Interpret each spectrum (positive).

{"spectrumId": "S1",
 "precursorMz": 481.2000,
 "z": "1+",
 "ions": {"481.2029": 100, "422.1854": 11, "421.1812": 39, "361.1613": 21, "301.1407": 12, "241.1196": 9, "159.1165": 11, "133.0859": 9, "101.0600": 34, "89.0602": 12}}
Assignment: Losses from the precursor: C2H4O2 to 421.1812. Low-mass fragments fit 159.1165 C12H15+, 101.0600 C5H9O2+, 89.0602 C4H9O2+. Often a marker: 89.0602 (polyethylene glycol unit); isomers are possible. Ranked ion formulas (unconfirmed): C19H33N2O12+ 0.09. RT 272 s.

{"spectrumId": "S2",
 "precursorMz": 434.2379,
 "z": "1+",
 "ions": {"297.1693": [18, "C16H25O5+"], "237.1483": [30, "C14H21O3+"], "195.1378": [12, "C12H19O2+"], "177.1273": [58, "C12H17O+"], "160.1201": 12, "159.1168": [78, "C12H15+"], "135.1168": [14, "C10H15+"], "133.1012": 14, "107.0858": [11, "C8H11+"], "98.9846": 100}}
Assignment: C20H36NO9+; most likely C20H32O9 as [M+NH4]+. No structure assigned. RT 265 s.

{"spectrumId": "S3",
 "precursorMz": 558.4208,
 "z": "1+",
 "ions": {"447.3462": 5, "233.1744": [14, "C12H25O4+"], "176.1362": 5, "175.1327": [40, "C9H19O3+"], "133.0860": 4, "118.0945": 7, "117.0912": [100, "C6H13O2+"], "115.0756": [9, "C6H11O2+"], "99.0808": [4, "C6H11O+"], "89.0602": [7, "C4H9O2+"]}}
Assignment: [M+NH4]+ of C27H56O10; best candidate, uncertain: PPG (9), CC(O)COC(C)COC(C)COC(C)COC(C)COC(C)COC(C)COC(C)COC(C)CO. Class: Organooxygen compounds. RT 250 s.
Chance of each structure for C27H56O10 [M+NH4]+: PPG (9), CC(O)COC(C)COC(C)COC(C)COC(C)COC(C)COC(C)COC(C)COC(C)CO 0.66; other 0.34

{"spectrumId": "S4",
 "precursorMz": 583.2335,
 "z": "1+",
 "ions": {"583.2344": [100, "C26H40NaO13+ (precursor)"], "524.2177": 21, "523.2139": [51, "C24H36NaO11+ (loss of C2H4O2)"], "463.1931": [35, "C22H32NaO9+"], "403.1725": [26, "C20H28NaO7+"], "201.1273": [24, "C14H17O+"], "143.0855": [34, "C11H11+"], "133.0860": 22, "95.0496": [19, "C6H7O+"], "89.0602": [32, "C4H9O2+"]}}
Assignment: C26H40NaO13+; most likely C26H40O13 as [M+Na]+. No structure assigned. Another ion of the same compound would help confirm this. RT 248 s.

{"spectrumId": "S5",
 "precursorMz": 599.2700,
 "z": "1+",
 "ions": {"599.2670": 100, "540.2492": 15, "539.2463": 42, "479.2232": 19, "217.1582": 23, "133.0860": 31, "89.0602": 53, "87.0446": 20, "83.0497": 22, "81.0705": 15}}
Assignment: Low-mass fragments fit 89.0602 C4H9O2+, 87.0446 C4H7O2+, 83.0497 C5H7O+, 81.0705 C6H9+. Often a marker: 89.0602 (polyethylene glycol unit); isomers are possible. RT 257 s.

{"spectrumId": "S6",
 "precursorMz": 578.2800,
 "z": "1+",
 "ions": {"381.1904": [42, "C20H29O7+"], "321.1692": [85, "C18H25O5+"], "261.1483": [52, "C16H21O3+"], "201.1272": [100, "C14H17O+"], "183.1168": [46, "C14H15+"], "159.1167": [33, "C12H15+"], "143.0855": [49, "C11H11+"], "133.0858": 44, "95.0496": [50, "C6H7O+"], "89.0602": [74, "C4H9O2+"]}}
Assignment: Tentative composition C26H44NO13+. RT 257 s.

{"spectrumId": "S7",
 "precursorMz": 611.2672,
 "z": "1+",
 "ions": {"611.2657": [100, "C28H44NaO13+ (precursor)"], "553.2600": 11, "552.2484": 17, "551.2451": [50, "C26H40NaO11+ (loss of C2H4O2)"], "491.2242": [31, "C24H36NaO9+"], "431.2037": [25, "C22H32NaO7+"], "371.1830": [17, "C20H28NaO5+"], "171.1168": [16, "C13H15+"], "133.0860": 12, "89.0602": [20, "C4H9O2+"]}}
Assignment: C28H44NaO13+; most likely C28H44O13 as [M+Na]+. No structure assigned. Another ion of the same compound would help confirm this. RT 271 s.

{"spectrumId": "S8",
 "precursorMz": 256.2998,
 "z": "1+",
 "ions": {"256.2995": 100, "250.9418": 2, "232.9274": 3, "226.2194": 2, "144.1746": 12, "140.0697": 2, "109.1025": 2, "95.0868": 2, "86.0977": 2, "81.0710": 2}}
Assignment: The ion is C17H38N+. This scan alone may not settle the call. RT 262 s.

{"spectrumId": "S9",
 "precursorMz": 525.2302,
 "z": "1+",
 "ions": {"525.2286": [100, "C24H38NaO11+ (precursor)"], "466.2122": 16, "465.2086": [57, "C22H34NaO9+ (loss of C2H4O2)"], "405.1874": [32, "C20H30NaO7+"], "345.1667": [17, "C18H26NaO5+"], "185.1324": [12, "C14H17+"], "145.1010": [56, "C11H13+"], "133.0860": 16, "117.0700": [14, "C9H9+"], "89.0602": [24, "C4H9O2+"]}}
Assignment: C24H38NaO11+; most likely C24H38O11 as [M+Na]+. No structure assigned. RT 252 s.

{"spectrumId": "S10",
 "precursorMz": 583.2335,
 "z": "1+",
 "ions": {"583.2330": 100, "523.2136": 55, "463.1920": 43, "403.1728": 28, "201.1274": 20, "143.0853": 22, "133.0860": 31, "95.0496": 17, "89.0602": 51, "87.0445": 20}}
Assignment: Losses from the precursor: C2H4O2 to 523.2136, C6H12O6 to 403.1728. Low-mass fragments fit 143.0853 C11H11+, 95.0496 C6H7O+, 89.0602 C4H9O2+, 87.0445 C4H7O2+. Often a marker: 89.0602 (polyethylene glycol unit); isomers are possible. RT 254 s.

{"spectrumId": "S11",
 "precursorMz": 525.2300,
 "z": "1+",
 "ions": {"525.2285": [100, "C24H38NaO11+ (precursor)"], "467.2263": 18, "466.2119": 18, "465.2084": [62, "C22H34NaO9+ (loss of C2H4O2)"], "406.1907": 11, "405.1877": [43, "C20H30NaO7+"], "345.1668": [26, "C18H26NaO5+"], "285.1458": [10, "C16H22NaO3+"], "145.1011": [32, "C11H13+"], "89.0602": [18, "C4H9O2+"]}}
Assignment: C24H38NaO11+; most likely C24H38O11 as [M+Na]+. No structure assigned. RT 258 s.

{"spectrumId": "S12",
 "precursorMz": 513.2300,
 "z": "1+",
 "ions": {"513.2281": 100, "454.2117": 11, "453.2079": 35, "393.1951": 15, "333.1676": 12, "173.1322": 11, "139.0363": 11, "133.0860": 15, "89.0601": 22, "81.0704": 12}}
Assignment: Losses from the precursor: C6H12O6 to 333.1676. Low-mass fragments fit 173.1322 C13H17+, 89.0601 C4H9O2+, 81.0704 C6H9+. Often a marker: 89.0601 (polyethylene glycol unit); isomers are possible. RT 255 s.

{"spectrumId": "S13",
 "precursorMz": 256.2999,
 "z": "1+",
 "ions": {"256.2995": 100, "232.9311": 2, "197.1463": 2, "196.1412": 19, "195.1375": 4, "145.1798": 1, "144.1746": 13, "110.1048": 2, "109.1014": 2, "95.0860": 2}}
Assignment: Tentative composition C17H38N+. RT 249 s.

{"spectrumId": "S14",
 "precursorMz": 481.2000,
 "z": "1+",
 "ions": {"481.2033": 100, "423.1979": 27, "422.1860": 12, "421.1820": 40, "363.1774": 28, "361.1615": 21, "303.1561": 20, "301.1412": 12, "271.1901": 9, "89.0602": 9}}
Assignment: Low-mass fragments fit 89.0602 C4H9O2+. Often a marker: 89.0602 (polyethylene glycol unit); isomers are possible. RT 265 s.

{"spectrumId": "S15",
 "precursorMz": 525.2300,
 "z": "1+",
 "ions": {"525.2297": [100, "C24H38NaO11+ (precursor)"], "466.2121": 18, "465.2089": [61, "C22H34NaO9+ (loss of C2H4O2)"], "406.1910": 10, "405.1879": [37, "C20H30NaO7+"], "345.1670": [22, "C18H26NaO5+"], "285.1458": [13, "C16H22NaO3+"], "203.1429": [21, "C14H19O+"], "145.1011": [41, "C11H13+"], "95.0496": [15, "C6H7O+"]}}
Assignment: C24H38NaO11+; most likely C24H38O11 as [M+Na]+. No structure assigned. RT 269 s.

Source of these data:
Sample origin: Homo sapiens
Acquired on: Q Exactive
Preparation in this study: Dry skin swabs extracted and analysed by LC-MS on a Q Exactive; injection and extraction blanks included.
Material: skin swab, left hip (dry swab)
Clinical group: pre rupture
Time: 0 days since placement
Dataset: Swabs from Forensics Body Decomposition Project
